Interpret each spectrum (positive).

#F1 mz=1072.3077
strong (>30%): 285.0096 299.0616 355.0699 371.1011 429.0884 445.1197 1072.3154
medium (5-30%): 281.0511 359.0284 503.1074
No annotation.

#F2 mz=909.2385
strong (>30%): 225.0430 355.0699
Reads as siloxane background ion.

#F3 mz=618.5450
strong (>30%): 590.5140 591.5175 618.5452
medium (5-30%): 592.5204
Best ion formula, uncertain: C39H72NO4+. A better scan would help confirm this.
Assigned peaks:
618.5452 C39H72NO4+ (precursor)
590.5140 C37H68NO4+

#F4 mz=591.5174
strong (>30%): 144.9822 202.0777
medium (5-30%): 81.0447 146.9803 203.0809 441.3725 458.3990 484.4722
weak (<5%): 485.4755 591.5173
Best ion formula, uncertain: C37H68NO4+. The selected precursor is its M+1 isotope peak.

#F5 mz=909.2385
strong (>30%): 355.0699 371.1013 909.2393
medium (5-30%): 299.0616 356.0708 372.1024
Reads as siloxane background ion.

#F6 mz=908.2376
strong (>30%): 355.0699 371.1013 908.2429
Reads as siloxane background ion.

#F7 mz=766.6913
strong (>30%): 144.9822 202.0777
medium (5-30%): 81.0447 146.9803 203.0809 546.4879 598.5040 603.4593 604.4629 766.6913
The ion is C47H92NO6+. A better scan would help confirm this.

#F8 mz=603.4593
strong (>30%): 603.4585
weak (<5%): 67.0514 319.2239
Best ion formula, uncertain: C35H64NaO6+.
Assigned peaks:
603.4585 C35H64NaO6+ (precursor)
319.2239 C18H32NaO3+

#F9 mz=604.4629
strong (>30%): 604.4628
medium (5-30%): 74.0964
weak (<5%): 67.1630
Best ion formula, uncertain: C35H64NaO6+. The selected precursor is its M+1 isotope peak.

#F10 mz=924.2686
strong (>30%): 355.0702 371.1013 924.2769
Reads as siloxane background ion.

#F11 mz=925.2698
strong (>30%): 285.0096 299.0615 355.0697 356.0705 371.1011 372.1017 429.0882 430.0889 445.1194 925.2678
No annotation.

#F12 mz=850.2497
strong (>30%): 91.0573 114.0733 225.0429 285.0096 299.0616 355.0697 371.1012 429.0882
Reads as siloxane background ion.

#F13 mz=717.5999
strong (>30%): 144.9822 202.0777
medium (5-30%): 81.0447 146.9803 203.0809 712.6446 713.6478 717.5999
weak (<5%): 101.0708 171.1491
The ion is C43H82NaO6+. Another ion of the same compound would help confirm this. Some main peaks are unassigned, so the spectrum may be mixed.

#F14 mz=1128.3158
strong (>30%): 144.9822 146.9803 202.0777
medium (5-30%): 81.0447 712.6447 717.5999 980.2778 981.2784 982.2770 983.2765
Reads as siloxane background ion. A better scan would help confirm this.

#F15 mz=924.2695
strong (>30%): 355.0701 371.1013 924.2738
Reads as siloxane background ion.

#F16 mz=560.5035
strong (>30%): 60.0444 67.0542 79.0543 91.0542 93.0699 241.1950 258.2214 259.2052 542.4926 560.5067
Probably Cer 36:4;O2, C36H65NO3, as [M+H]+.
Assigned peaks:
560.5067 C36H66NO3+ (precursor)
542.4926 C36H64NO2+
259.2052 C18H27O+
258.2214 C18H28N+
241.1950 C18H25+
93.0699 C7H9+
91.0542 C7H7+
79.0543 C6H7+
67.0542 C5H7+
60.0444 C2H6NO+

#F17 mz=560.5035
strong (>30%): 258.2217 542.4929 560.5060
The ion is C36H66NO3+.
Assigned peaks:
560.5060 C36H66NO3+ (precursor)
542.4929 C36H64NO2+
258.2217 C18H28N+

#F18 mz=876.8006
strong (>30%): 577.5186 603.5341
Ion C55H106NO6+, likely [M+NH4]+ of C55H102O6; structure open. Likely class: Glycerolipids. A better scan would help confirm this.
Assigned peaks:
603.5341 C39H71O4+
577.5186 C37H69O4+

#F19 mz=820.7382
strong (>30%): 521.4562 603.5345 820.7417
Ion C51H98NO6+, likely [M+NH4]+ of C51H94O6; structure open. A better scan would help confirm this.
Assigned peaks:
820.7417 C51H98NO6+ (precursor)
603.5345 C39H71O4+
521.4562 C33H61O4+

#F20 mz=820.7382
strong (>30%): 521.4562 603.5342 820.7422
Ion C51H98NO6+, likely [M+NH4]+ of C51H94O6; structure open. A better scan would help confirm this.
Assigned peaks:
820.7422 C51H98NO6+ (precursor)
603.5342 C39H71O4+
521.4562 C33H61O4+

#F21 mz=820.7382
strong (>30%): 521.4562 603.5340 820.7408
Ion C51H98NO6+, likely [M+NH4]+ of C51H94O6; structure open. A better scan would help confirm this.
Assigned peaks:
820.7408 C51H98NO6+ (precursor)
603.5340 C39H71O4+
521.4562 C33H61O4+

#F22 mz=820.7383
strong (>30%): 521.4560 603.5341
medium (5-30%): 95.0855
Ion C51H98NO6+, likely [M+NH4]+ of C51H94O6; structure open.
Assigned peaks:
603.5341 C39H71O4+
521.4560 C33H61O4+
95.0855 C7H11+

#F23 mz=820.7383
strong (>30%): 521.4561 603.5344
Ion C51H98NO6+, likely [M+NH4]+ of C51H94O6; structure open. Likely class: Glycerolipids. A better scan would help confirm this.
Assigned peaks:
603.5344 C39H71O4+
521.4561 C33H61O4+

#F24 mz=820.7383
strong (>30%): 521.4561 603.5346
Ion C51H98NO6+, likely [M+NH4]+ of C51H94O6; structure open. Likely class: Glycerolipids. A better scan would help confirm this.
Assigned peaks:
603.5346 C39H71O4+
521.4561 C33H61O4+

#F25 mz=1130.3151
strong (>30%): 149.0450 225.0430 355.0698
Reads as siloxane background ion.

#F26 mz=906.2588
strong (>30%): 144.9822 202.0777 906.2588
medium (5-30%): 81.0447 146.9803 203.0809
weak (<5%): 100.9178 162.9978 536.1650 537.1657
Reads as siloxane background ion. A better scan would help confirm this.

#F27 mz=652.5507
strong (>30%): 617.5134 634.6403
Best ion formula, uncertain: C39H74NO6+.
Assigned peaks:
617.5134 C39H69O5+

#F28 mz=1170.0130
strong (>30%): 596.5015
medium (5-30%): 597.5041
The ion is C74H134N2NaO6+. Another ion of the same compound would help confirm this. Some main peaks are unassigned, so the spectrum may be mixed.

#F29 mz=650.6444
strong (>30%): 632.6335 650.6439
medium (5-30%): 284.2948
Tentatively the lipid Cer 42:1;O2 (C42H83NO3, [M+H]+).
Assigned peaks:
650.6439 C42H84NO3+ (precursor)
632.6335 C42H82NO2+
284.2948 C18H38NO+

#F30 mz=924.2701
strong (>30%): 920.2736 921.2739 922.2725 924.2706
Reads as siloxane background ion. A better scan would help confirm this.

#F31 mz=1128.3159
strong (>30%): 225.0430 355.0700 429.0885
Reads as siloxane background ion. A better scan would help confirm this.

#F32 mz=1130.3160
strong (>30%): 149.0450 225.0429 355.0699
Reads as siloxane background ion.

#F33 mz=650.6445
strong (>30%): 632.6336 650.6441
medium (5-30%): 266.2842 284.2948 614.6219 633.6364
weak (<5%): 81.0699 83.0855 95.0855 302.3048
Tentatively the lipid Cer 42:1;O2 (C42H83NO3, [M+H]+).
Assigned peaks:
650.6441 C42H84NO3+ (precursor)
632.6336 C42H82NO2+
614.6219 C42H80NO+
302.3048 C18H40NO2+
284.2948 C18H38NO+
266.2842 C18H36N+
95.0855 C7H11+
81.0699 C6H9+

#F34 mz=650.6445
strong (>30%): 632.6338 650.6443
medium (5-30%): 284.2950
Tentatively the lipid Cer 42:1;O2 (C42H83NO3, [M+H]+).
Assigned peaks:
650.6443 C42H84NO3+ (precursor)
632.6338 C42H82NO2+
284.2950 C18H38NO+
